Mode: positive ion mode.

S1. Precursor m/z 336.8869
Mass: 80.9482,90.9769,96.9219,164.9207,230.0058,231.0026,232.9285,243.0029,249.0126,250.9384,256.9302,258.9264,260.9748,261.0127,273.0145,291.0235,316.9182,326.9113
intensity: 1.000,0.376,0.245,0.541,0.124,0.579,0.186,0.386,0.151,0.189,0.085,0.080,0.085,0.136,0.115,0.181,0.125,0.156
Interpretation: Reads as inorganic or metal-containing ion. RT = 0.2 min

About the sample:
Sample origin: Homo sapiens
Mass spectrometer: Q Exactive
Run details: method: C18 reverse phase, positive ESI, Q Exactive; treatment: bacteriophage therapy with antibiotics; clinical group: Staphylococcus aureus device infection; extract: ethanol-water (1:1); time: day 1; material: skin swab
Project: Bacteriophage
